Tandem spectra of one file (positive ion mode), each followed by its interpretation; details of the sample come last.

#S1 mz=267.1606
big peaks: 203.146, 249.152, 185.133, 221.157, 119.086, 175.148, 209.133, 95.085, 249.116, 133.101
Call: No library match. Formula: undetermined. Small ions: 133.101 C10H13+, 119.086 C9H11+, 95.085 C7H11+. Eluted at 2.5 min.

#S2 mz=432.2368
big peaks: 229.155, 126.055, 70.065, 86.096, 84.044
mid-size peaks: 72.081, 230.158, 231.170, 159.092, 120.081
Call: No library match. Formula: undetermined. Small ions: 159.092 C10H11N2+, 120.081 C8H10N+, 86.096 C5H12N+, 84.044 C4H6NO+, 72.081 C4H10N+, 70.065 C4H8N+. Commonly read as 86.096 (leucine or isoleucine immonium), 84.044 (glutamate or glutamine fragment), 70.065 (proline immonium), though other structures fit. Eluted at 2.5 min.

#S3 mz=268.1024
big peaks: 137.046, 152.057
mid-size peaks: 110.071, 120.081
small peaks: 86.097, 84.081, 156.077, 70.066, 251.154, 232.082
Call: C10H14N5O4+; most likely C10H13N5O4 as [M+H]+. No structure assigned. This scan alone may not settle the call. Confidence 0.88. Eluted at 0.8 min.
Structure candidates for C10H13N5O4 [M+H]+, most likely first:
- 2'-Deoxyguanosine, N=c1nc(O)c2ncn(C3CC(O)C(CO)O3)c2[nH]1, p=28%
- something else, p=72%
Peak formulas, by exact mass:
- m/z 84.081 C5H10N+
- m/z 110.071 C5H8N3+
- m/z 120.081 C8H10N+
- m/z 137.046 C5H5N4O+
- m/z 152.057 C5H6N5O+

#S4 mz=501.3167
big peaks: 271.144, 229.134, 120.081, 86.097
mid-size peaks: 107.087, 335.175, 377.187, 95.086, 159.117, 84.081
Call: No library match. Formula candidates: C25H45N2O8+ (85% of fragment height). Small ions: 159.117 C12H15+, 120.081 C8H10N+, 95.086 C7H11+, 86.097 C5H12N+, 84.081 C5H10N+. Commonly read as 120.081 (phenylalanine immonium), 86.097 (leucine or isoleucine immonium), 84.081 (lysine or pipecolate immonium), though other structures fit. Eluted at 3.7 min.

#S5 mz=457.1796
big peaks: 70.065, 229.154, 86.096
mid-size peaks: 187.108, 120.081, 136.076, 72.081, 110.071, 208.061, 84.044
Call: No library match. Formula: undetermined. Small ions: 136.076 C8H10NO+, 120.081 C8H10N+, 86.096 C5H12N+, 84.044 C4H6NO+, 72.081 C4H10N+, 70.065 C4H8N+. Commonly read as 136.076 (tyrosine immonium), 120.081 (phenylalanine immonium), 86.096 (leucine or isoleucine immonium), though other structures fit. Eluted at 1.7 min.

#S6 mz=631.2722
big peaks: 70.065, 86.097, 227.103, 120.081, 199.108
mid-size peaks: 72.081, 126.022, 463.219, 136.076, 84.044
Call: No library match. Formula: undetermined. Small ions: 120.081 C8H10N+, 86.097 C5H12N+, 84.044 C4H6NO+, 72.081 C4H10N+, 70.065 C4H8N+. Commonly read as 120.081 (phenylalanine immonium), 86.097 (leucine or isoleucine immonium), 70.065 (proline immonium), though other structures fit. Eluted at 2.7 min.

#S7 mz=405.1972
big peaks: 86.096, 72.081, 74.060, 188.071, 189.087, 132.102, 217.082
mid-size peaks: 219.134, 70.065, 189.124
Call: C16H29N4O8+; most likely C16H28N4O8 as [M+H]+. No structure assigned. This scan alone may not settle the call. Confidence 0.92. Eluted at 1.2 min.
Peak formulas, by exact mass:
- m/z 70.065 C4H8N+
- m/z 72.081 C4H10N+
- m/z 74.060 C3H8NO+
- m/z 86.096 C5H12N+
- m/z 132.102 C6H14NO2+
- m/z 188.071 C11H10NO2+
- m/z 189.087 C7H13N2O4+
- m/z 189.124 C8H17N2O3+
- m/z 217.082 C8H13N2O5+
- m/z 219.134 C9H19N2O4+

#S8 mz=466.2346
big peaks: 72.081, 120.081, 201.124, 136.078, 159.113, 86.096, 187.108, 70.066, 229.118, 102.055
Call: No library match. Formula: undetermined. Small ions: 120.081 C8H10N+, 102.055 C4H8NO2+, 86.096 C5H12N+, 72.081 C4H10N+, 70.066 C4H8N+. Commonly read as 120.081 (phenylalanine immonium), 86.096 (leucine or isoleucine immonium), 70.066 (proline immonium), though other structures fit. Eluted at 1.5 min.

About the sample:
Source: Mus musculus
Mass spectrometer: Q-Exactive
Preparation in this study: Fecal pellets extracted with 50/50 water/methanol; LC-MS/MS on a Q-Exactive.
Cage: 4
Medium: high-fat diet
Treatment: room air control
Material: feces
Latitude and longitude as deposited: 32.84 N, 117.26 W
Genotype: LDLR knockout
Setting: On counter
Time: collection 11
Dose: 8 weeks
Extract: 50/50 water/methanol
Project: Mouse Fecal Metabolites
Tags: Mouse, Fecal, Feces
